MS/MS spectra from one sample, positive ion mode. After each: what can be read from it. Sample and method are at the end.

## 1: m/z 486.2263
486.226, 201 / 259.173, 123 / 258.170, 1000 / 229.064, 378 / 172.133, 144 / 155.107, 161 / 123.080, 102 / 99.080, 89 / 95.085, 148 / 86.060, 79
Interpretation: Small ions: 172.133 C9H18NO2+, 155.107 C9H15O2+, 123.080 C8H11O+, 99.080 C6H11O+, 95.085 C7H11+, 86.060 C4H8NO+. No confident formula. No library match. tR 6.4 min.

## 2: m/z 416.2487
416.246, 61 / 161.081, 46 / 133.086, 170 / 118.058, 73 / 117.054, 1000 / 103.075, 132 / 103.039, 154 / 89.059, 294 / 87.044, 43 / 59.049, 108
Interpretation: [M+NH4]+ of C17H34O10; best candidate, uncertain: COC(=O)COCCOCCOCCOCCOCCOCCOCCO. Class: Carboxylic acids and derivatives. (p = 0.69). tR 6.4 min.
Possible structures for C17H34O10 [M+NH4]+ (probability): COC(=O)COCCOCCOCCOCCOCCOCCOCCO 69%; O=C(O)CCOCCOCCOCCOCCOCCOCCOCCO 4%; not listed 27%
Annotated peaks: 59.049 C3H7O+; 87.044 C4H7O2+; 89.059 C4H9O2+; 103.039 C4H7O3+; 103.075 C5H11O2+; 117.054 C5H9O3+; 133.086 C6H13O3+; 161.081 C7H13O4+; 416.246 precursor

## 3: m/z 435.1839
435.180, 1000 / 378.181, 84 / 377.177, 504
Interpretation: [M+Na]+ of C17H32O11; best candidate, uncertain: COC(=O)COCCOCCOCCOCCOCCOCCOCC(=O)O. Class: Carboxylic acids and derivatives. This ion alone may not settle the call. (p = 0.69). tR 6.5 min.
Annotated peaks: 377.177 C15H30NaO9+ loss of C2H2O2; 435.180 precursor

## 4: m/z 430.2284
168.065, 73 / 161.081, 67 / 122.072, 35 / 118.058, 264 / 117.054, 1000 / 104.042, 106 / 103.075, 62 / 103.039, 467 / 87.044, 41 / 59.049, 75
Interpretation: Likely COC(=O)COCCOCCOCCOCCOCCOCCOCC(=O)O (C17H32O11, [M+NH4]+). Class: Carboxylic acids and derivatives. (p = 0.71). tR 6.6 min.
Possible structures for C17H32O11 [M+NH4]+ (probability): COC(=O)COCCOCCOCCOCCOCCOCCOCC(=O)O 71%; not listed 29%
Annotated peaks: 59.049 C3H7O+; 87.044 C4H7O2+; 103.039 C4H7O3+; 103.075 C5H11O2+; 117.054 C5H9O3+ from *CCOCC(=O)OC; 161.081 C7H13O4+ from *CCOCCOCC(=O)OC; 168.065 C8H10NO3+

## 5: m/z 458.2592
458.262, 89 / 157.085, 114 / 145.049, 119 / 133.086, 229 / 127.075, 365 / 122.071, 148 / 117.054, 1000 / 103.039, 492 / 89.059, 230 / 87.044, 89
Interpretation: [M+NH4]+ of C19H36O11; a weak lead is COC(=O)CCOCCOCCOCCOCCOCCOCCOCC(=O)OC or something close to it. Class: Carboxylic acids and derivatives. (p = 0.50). tR 6.6 min.
Possible structures (probability): COC(=O)CCOCCOCCOCCOCCOCCOCCOCC(=O)OC as [M+NH4]+ 34%; NOCCOCCOCCOCCOCCOCCOCCOCCOCCC(=O)O as [M+H]+ 16%; COC(=O)CCOCCOCCOCCOCCOCCOCCOCCC(=O)O as [M+NH4]+ 3%; not listed 47%
Annotated peaks: 87.044 C4H7O2+; 89.059 C4H9O2+; 103.039 C4H7O3+; 117.054 C5H9O3+; 127.075 C7H11O2+; 133.086 C6H13O3+; 145.049 C6H9O4+; 157.085 C8H13O3+; 458.262 precursor

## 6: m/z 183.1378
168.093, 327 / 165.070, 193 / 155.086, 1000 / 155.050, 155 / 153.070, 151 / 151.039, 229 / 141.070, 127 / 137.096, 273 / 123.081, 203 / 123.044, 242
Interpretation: Composition C11H19O2+; not identified further. A better scan would help confirm this. tR 6.7 min.

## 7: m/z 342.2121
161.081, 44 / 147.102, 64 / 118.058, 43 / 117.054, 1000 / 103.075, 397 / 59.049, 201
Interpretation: [M+NH4]+ of C14H28O8; best candidate, uncertain: COCCOCCOCCOCCOCCOCC(=O)OC. Class: Carboxylic acids and derivatives. (p = 0.61). tR 6.7 min.
Possible structures for C14H28O8 [M+NH4]+ (probability): COCCOCCOCCOCCOCCOCC(=O)OC 61%; not listed 39%
Annotated peaks: 59.049 C3H7O+; 103.075 C5H11O2+; 117.054 C5H9O3+; 147.102 C7H15O3+; 161.081 C7H13O4+

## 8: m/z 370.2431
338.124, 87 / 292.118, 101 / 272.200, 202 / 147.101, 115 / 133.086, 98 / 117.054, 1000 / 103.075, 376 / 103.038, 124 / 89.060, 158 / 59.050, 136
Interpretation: Ion formula probably C16H36NO8+. (p = 0.58). tR 6.7 min.
Annotated peaks: 59.050 C3H7O+; 89.060 C4H9O2+; 103.038 C4H7O3+; 103.075 C5H11O2+; 117.054 C5H9O3+; 133.086 C6H13O3+; 147.101 C7H15O3+

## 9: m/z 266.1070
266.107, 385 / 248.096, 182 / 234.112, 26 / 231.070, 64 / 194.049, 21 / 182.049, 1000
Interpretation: Likely CSc1nc(NCC=C(C)CO)c2[nH]cnc2n1 (C11H15N5OS, [M+H]+). Class: Imidazopyrimidines. (p = 0.80). tR 6.8 min.
Possible structures for C11H15N5OS [M+H]+ (probability): CSc1nc(NCC=C(C)CO)c2[nH]cnc2n1 80%; not listed 20%
Annotated peaks: 182.049 C6H8N5S+ from *Nc1nc(SC)nc2nc[nH]c12; 231.070 C11H11N4S+ loss of H2O + NH3; 248.096 C11H14N5S+ loss of H2O; 266.107 precursor

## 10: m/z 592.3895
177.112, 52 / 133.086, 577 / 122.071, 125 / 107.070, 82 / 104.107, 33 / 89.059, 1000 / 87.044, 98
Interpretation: Ion C26H58NO13+, likely [M+NH4]+ of C26H54O13; structure open. Class: Organooxygen compounds. (p = 0.75). tR 6.9 min.
Possible structures for C26H54O13 [M+NH4]+ (probability): CCOCCOCCOCCOCCOCCOCCOCCOCCOCCOCCOCCOCCO 43%; OCCOCCOCCOCCOCCOCCCCOCCOCCOCCOCCOCCOCCO 5%; not listed 52%
Annotated peaks: 87.044 C4H7O2+; 89.059 C4H9O2+; 107.070 C4H11O3+; 133.086 C6H13O3+; 177.112 C8H17O4+

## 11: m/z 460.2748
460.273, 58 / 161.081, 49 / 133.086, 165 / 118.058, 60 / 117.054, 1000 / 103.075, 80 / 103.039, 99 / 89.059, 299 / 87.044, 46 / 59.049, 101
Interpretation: Likely COC(=O)COCCOCCOCCOCCOCCOCCOCCOCCO (C19H38O11, [M+NH4]+). Class: Carboxylic acids and derivatives. (p = 0.72). tR 6.9 min.
Possible structures for C19H38O11 [M+NH4]+ (probability): COC(=O)COCCOCCOCCOCCOCCOCCOCCOCCO 72%; O=C(O)CCOCCOCCOCCOCCOCCOCCOCCOCCO 5%; not listed 23%
Annotated peaks: 59.049 C3H7O+; 87.044 C4H7O2+; 89.059 C4H9O2+ from *CCOCCO; 103.039 C4H7O3+; 103.075 C5H11O2+; 117.054 C5H9O3+; 133.086 C6H13O3+ from *CCOCCOCCO; 161.081 C7H13O4+; 460.273 precursor

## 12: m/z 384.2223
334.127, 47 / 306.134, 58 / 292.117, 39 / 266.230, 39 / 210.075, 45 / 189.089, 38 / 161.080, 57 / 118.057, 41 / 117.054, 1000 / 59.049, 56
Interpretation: Ion formula probably C16H34NO9+. (p = 0.60). tR 6.9 min.
Annotated peaks: 59.049 C3H7O+; 117.054 C5H9O3+; 161.080 C7H13O4+; 210.075 C10H12NO4+

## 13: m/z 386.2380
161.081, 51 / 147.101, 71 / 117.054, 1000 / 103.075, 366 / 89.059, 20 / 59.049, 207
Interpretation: [M+NH4]+ of C16H32O9; best candidate, uncertain: COCCOCCOCCOCCOCCOCCOCC(=O)OC. Class: Carboxylic acids and derivatives. (p = 0.67). tR 7.2 min.
Possible structures for C16H32O9 [M+NH4]+ (probability): COCCOCCOCCOCCOCCOCCOCC(=O)OC 67%; COCCOCCOCCOCCOCCOCCOCCC(=O)O 3%; not listed 30%
Annotated peaks: 59.049 C3H7O+; 103.075 C5H11O2+; 117.054 C5H9O3+; 147.101 C7H15O3+; 161.081 C7H13O4+

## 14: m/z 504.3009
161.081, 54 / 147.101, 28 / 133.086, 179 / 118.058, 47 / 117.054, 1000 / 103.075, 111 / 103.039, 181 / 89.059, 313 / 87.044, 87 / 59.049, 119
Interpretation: Likely COC(=O)COCCOCCOCCOCCOCCOCCOCCOCCOCCO (C21H42O12, [M+NH4]+). Class: Carboxylic acids and derivatives. (p = 0.78). tR 7.2 min.
Possible structures for C21H42O12 [M+NH4]+ (probability): COC(=O)COCCOCCOCCOCCOCCOCCOCCOCCOCCO 78%; not listed 22%
Annotated peaks: 59.049 C3H7O+; 87.044 C4H7O2+; 89.059 C4H9O2+ from *CCOCCO; 103.039 C4H7O3+; 103.075 C5H11O2+; 117.054 C5H9O3+; 133.086 C6H13O3+ from *CCOCCOCCO; 161.081 C7H13O4+

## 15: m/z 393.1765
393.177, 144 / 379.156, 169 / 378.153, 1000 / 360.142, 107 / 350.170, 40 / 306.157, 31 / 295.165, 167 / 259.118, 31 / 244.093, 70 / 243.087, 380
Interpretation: Likely Cc1cc2c(cc1C)N(CC(O)C(O)C(O)CO)c1[nH]c(=O)[nH]c(=O)c1N2C (C18H24N4O6, [M+H]+). (p = 0.71). tR 7.4 min.
Possible structures for C18H24N4O6 [M+H]+ (probability): Cc1cc2c(cc1C)N(CC(O)C(O)C(O)CO)c1[nH]c(=O)[nH]c(=O)c1N2C 71%; not listed 29%
Annotated peaks: 243.087 C12H11N4O2+; 295.165 C15H23N2O4+ loss of C3H2N2O2; 360.142 C17H20N4O5+•; 378.153 C17H22N4O6+•; 393.177 precursor

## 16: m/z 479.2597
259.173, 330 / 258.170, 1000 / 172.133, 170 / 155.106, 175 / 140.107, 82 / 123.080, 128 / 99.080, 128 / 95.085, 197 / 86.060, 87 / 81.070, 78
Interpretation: Ion formula probably C21H39N2O10+. (p = 0.65). tR 7.5 min.
Annotated peaks: 81.070 C6H9+; 86.060 C4H8NO+; 95.085 C7H11+; 99.080 C6H11O+; 123.080 C8H11O+; 140.107 C8H14NO+; 155.106 C9H15O2+; 172.133 C9H18NO2+; 258.170 C13H24NO4+

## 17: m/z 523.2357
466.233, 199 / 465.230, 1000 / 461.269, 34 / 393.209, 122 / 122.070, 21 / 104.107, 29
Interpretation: Ion formula probably C21H40NaO13+. (p = 0.50). tR 7.5 min.
Possible structures for C21H40O13 [M+Na]+ (probability): COC(=O)COCCOCCOCCOCCOCCOCCOCCOCCOCC(=O)O 46%; not listed 54%
Annotated peaks: 393.209 C16H34NaO9+; 465.230 C19H38NaO11+ loss of C2H2O2

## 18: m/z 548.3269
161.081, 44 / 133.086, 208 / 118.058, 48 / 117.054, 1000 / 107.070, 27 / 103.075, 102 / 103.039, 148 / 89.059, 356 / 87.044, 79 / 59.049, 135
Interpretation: Likely COC(=O)COCCOCCOCCOCCOCCOCCOCCOCCOCCOCCO (C23H46O13, [M+NH4]+). Class: Carboxylic acids and derivatives. (p = 0.71). tR 7.6 min.
Possible structures for C23H46O13 [M+NH4]+ (probability): COC(=O)COCCOCCOCCOCCOCCOCCOCCOCCOCCOCCO 71%; O=C(O)CCOCCOCCOCCOCCOCCOCCOCCOCCOCCOCCO 4%; not listed 25%
Annotated peaks: 59.049 C3H7O+; 87.044 C4H7O2+; 89.059 C4H9O2+ from *CCOCCO; 103.039 C4H7O3+; 103.075 C5H11O2+; 117.054 C5H9O3+; 133.086 C6H13O3+ from *CCOCCOCCO; 161.081 C7H13O4+

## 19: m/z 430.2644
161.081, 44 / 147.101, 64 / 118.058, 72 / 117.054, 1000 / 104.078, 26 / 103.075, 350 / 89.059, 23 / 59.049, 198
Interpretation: [M+NH4]+ of C18H36O10; best candidate, uncertain: COCCOCCOCCOCCOCCOCCOCCOCC(=O)OC. Class: Carboxylic acids and derivatives. (p = 0.67). tR 7.8 min.
Possible structures for C18H36O10 [M+NH4]+ (probability): COCCOCCOCCOCCOCCOCCOCCOCC(=O)OC 67%; COCCOCCOCCOCCOCCOCCOCCOCCC(=O)O 5%; not listed 28%
Annotated peaks: 59.049 C3H7O+; 103.075 C5H11O2+; 117.054 C5H9O3+; 147.101 C7H15O3+; 161.081 C7H13O4+

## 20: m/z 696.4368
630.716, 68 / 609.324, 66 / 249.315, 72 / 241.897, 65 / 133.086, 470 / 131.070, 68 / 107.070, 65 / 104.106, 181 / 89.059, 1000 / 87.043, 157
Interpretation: [M+NH4]+ of C30H62O16; a weak lead is HO-PEG15-OH, OCCOCCOCCOCCOCCOCCOCCOCCOCCOCCOCCOCCOCCOCCOCCO or something close to it. The call may need more than this one scan. (p = 0.54). tR 7.8 min.
Possible structures for C30H62O16 [M+NH4]+ (probability): HO-PEG15-OH, OCCOCCOCCOCCOCCOCCOCCOCCOCCOCCOCCOCCOCCOCCOCCO 27%; not listed 73%
Annotated peaks: 87.043 C4H7O2+; 89.059 C4H9O2+; 107.070 C4H11O3+; 131.070 C6H11O3+; 133.086 C6H13O3+

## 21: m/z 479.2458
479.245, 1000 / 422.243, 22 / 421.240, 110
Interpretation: Ion C20H40NaO11+, likely [M+Na]+ of C20H40O11; structure open. Class: Carboxylic acids and derivatives. This ion alone may not settle the call. (p = 0.90). tR 7.9 min.
Annotated peaks: 421.240 C18H38NaO9+ loss of C2H2O2; 479.245 precursor

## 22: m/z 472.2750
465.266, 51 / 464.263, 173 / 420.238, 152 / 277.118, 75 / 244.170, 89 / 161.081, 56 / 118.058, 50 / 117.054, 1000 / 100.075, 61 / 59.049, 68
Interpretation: Small ions: 117.054 C5H9O3+, 100.075 C5H10NO+, 59.049 C3H7O+. No confident formula. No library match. tR 7.9 min.

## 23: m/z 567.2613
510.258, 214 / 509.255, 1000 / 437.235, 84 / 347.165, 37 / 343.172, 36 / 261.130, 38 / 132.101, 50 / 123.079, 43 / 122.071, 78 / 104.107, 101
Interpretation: Small ions: 122.071 C6H8N3+, 104.107 C5H14NO+. No confident formula. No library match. tR 7.9 min.

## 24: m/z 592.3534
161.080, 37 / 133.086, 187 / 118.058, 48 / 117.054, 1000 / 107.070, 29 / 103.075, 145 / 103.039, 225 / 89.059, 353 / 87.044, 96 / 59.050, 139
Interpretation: Likely COC(=O)COCCOCCOCCOCCOCCOCCOCCOCCOCCOCCOCCO (C25H50O14, [M+NH4]+). Class: Carboxylic acids and derivatives. (p = 0.71). tR 8.1 min.
Possible structures for C25H50O14 [M+NH4]+ (probability): COC(=O)COCCOCCOCCOCCOCCOCCOCCOCCOCCOCCOCCO 71%; not listed 29%
Annotated peaks: 59.050 C3H7O+; 87.044 C4H7O2+; 89.059 C4H9O2+ from *CCOCCO; 103.039 C4H7O3+; 103.075 C5H11O2+; 117.054 C5H9O3+; 133.086 C6H13O3+ from *CCOCCOCCO

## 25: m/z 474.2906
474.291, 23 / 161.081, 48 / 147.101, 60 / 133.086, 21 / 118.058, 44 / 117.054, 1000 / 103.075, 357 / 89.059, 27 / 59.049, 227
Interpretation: [M+NH4]+ of C20H40O11; best candidate, uncertain: COCCOCCOCCOCCOCCOCCOCCOCCOCC(=O)OC. Class: Carboxylic acids and derivatives. (p = 0.68). tR 8.2 min.
Possible structures for C20H40O11 [M+NH4]+ (probability): COCCOCCOCCOCCOCCOCCOCCOCCOCC(=O)OC 68%; COCCOCCOCCOCCOCCOCCOCCOCCOCCC(=O)O 5%; not listed 27%
Annotated peaks: 59.049 C3H7O+; 103.075 C5H11O2+; 117.054 C5H9O3+; 147.101 C7H15O3+; 161.081 C7H13O4+; 474.291 precursor

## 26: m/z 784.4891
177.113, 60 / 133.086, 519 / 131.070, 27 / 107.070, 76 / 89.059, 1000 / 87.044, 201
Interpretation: Likely HO-PEG17-OH, OCCOCCOCCOCCOCCOCCOCCOCCOCCOCCOCCOCCOCCOCCOCCOCCOCCO (C34H70O18, [M+NH4]+). Class: Organooxygen compounds. (p = 0.87). tR 8.3 min.
Possible structures for C34H70O18 [M+NH4]+ (probability): HO-PEG17-OH, OCCOCCOCCOCCOCCOCCOCCOCCOCCOCCOCCOCCOCCOCCOCCOCCOCCO 87%; not listed 13%
Annotated peaks: 87.044 C4H7O2+; 89.059 C4H9O2+ from *CCOCCO; 107.070 C4H11O3+ from *OCCOCCO; 133.086 C6H13O3+ from *CCOCCOCCO

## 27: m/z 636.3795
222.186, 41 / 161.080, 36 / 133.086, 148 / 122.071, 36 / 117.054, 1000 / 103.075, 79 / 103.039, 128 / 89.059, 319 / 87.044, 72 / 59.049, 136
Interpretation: Likely COC(=O)COCCOCCOCCOCCOCCOCCOCCOCCOCCOCCOCCOCCO (C27H54O15, [M+NH4]+). Class: Carboxylic acids and derivatives. (p = 0.73). tR 8.4 min.
Possible structures for C27H54O15 [M+NH4]+ (probability): COC(=O)COCCOCCOCCOCCOCCOCCOCCOCCOCCOCCOCCOCCO 73%; O=C(O)CCOCCOCCOCCOCCOCCOCCOCCOCCOCCOCCOCCOCCO 6%; not listed 21%
Annotated peaks: 59.049 C3H7O+; 87.044 C4H7O2+; 89.059 C4H9O2+ from *CCOCCO; 103.039 C4H7O3+; 103.075 C5H11O2+; 117.054 C5H9O3+; 133.086 C6H13O3+ from *CCOCCOCCO; 222.186 C14H24NO+

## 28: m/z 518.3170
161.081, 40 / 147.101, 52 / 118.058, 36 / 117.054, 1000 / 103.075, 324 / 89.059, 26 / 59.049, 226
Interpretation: [M+NH4]+ of C22H44O12; best candidate, uncertain: COCCOCCOCCOCCOCCOCCOCCOCCOCCOCC(=O)OC. Class: Carboxylic acids and derivatives. (p = 0.63). tR 8.6 min.
Possible structures for C22H44O12 [M+NH4]+ (probability): COCCOCCOCCOCCOCCOCCOCCOCCOCCOCC(=O)OC 63%; COCCOCCOCCOCCOCCOCCOCCOCCOCCOCCC(=O)O 14%; not listed 23%
Annotated peaks: 59.049 C3H7O+; 103.075 C5H11O2+; 117.054 C5H9O3+; 147.101 C7H15O3+

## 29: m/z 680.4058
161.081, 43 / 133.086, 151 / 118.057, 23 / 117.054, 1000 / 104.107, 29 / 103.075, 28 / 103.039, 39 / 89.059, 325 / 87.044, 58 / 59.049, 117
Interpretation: [M+NH4]+ of C29H58O16; best candidate, uncertain: COC(=O)COCCOCCOCCOCCOCCOCCOCCOCCOCCOCCOCCOCCOCCO. Class: Carboxylic acids and derivatives. (p = 0.67). tR 8.7 min.
Possible structures for C29H58O16 [M+NH4]+ (probability): COC(=O)COCCOCCOCCOCCOCCOCCOCCOCCOCCOCCOCCOCCOCCO 67%; O=C(O)CCOCCOCCOCCOCCOCCOCCOCCOCCOCCOCCOCCOCCOCCO 3%; not listed 30%
Annotated peaks: 59.049 C3H7O+; 87.044 C4H7O2+; 89.059 C4H9O2+; 117.054 C5H9O3+; 133.086 C6H13O3+; 161.081 C7H13O4+

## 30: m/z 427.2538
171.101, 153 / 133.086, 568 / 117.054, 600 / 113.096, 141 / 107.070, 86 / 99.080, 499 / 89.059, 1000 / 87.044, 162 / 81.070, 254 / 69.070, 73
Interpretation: Ranked ion formulas (unconfirmed): C19H39O10+, score 0.89. Top candidate: [M+H]+ of C19H38O10. If C19H39O10+: main product ions: 171.101 C9H15O3+, 133.086 C6H13O3+, 117.054 C5H9O3+, 113.096 C7H13O+, 107.070 C4H11O3+, 99.080 C6H11O+, 89.059 C4H9O2+, 87.044 C4H7O2+, 81.070 C6H9+, 69.070 C5H9+. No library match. tR 8.8 min.

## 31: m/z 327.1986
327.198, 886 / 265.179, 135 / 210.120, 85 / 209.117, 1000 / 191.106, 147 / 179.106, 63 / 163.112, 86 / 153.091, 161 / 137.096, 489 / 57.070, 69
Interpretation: Ranked ion formulas (unconfirmed): C18H31O3S+, score 0.87. If C18H31O3S+: fragments: 265.179 C16H25O3+, 209.117 C12H17O3+, 191.106 C12H15O2+, 179.106 C11H15O2+, 163.112 C11H15O+, 153.091 C9H13O2+, 137.096 C9H13O+, 57.070 C4H9+. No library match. tR 8.8 min.

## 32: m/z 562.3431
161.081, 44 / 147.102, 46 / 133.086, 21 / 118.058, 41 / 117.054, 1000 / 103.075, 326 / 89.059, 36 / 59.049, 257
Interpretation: [M+NH4]+ of C24H48O13; best candidate, uncertain: COCCOCCOCCOCCOCCOCCOCCOCCOCCOCCOCC(=O)OC. Class: Carboxylic acids and derivatives. (p = 0.52). tR 8.9 min.
Possible structures for C24H48O13 [M+NH4]+ (probability): COCCOCCOCCOCCOCCOCCOCCOCCOCCOCCOCC(=O)OC 52%; COCCOCCOCCOCCOCCOCCOCCOCCOCCOCCOCCC(=O)O 17%; not listed 31%
Annotated peaks: 59.049 C3H7O+; 103.075 C5H11O2+; 117.054 C5H9O3+; 147.102 C7H15O3+; 161.081 C7H13O4+

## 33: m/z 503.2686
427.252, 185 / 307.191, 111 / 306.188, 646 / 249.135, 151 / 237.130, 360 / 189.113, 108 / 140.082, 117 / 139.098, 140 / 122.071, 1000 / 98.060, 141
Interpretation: Small ions: 140.082 C6H10N3O+, 139.098 C6H11N4+, 122.071 C6H8N3+, 98.060 C5H8NO+. Ranked ion formulas (unconfirmed): C26H39N4O4S+, score 0.30. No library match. tR 9.2 min.

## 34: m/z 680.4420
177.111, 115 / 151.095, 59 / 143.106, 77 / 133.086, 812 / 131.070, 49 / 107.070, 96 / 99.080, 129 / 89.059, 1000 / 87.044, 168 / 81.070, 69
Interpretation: Ion C30H66NO15+, likely [M+NH4]+ of C30H62O15; structure open. Class: Organooxygen compounds. (p = 0.86). tR 9.3 min.
Possible structures for C30H62O15 [M+NH4]+ (probability): CCOCCOCCOCCOCCOCCOCCOCCOCCOCCOCCOCCOCCOCCOCCO 43%; OCCOCCOCCOCCOCCOCCOCCCCOCCOCCOCCOCCOCCOCCOCCO 17%; not listed 40%
Annotated peaks: 81.070 C6H9+; 87.044 C4H7O2+; 89.059 C4H9O2+; 99.080 C6H11O+; 107.070 C4H11O3+; 131.070 C6H11O3+; 133.086 C6H13O3+; 143.106 C8H15O2+; 151.095 C6H15O4+; 177.111 C8H17O4+

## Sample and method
Species: Ostreopsis
Mass spectrometer: LTQ Orbitrap Elite
Run details: extract: PPL solid phase extraction at pH 2; material: culture supernatant
Data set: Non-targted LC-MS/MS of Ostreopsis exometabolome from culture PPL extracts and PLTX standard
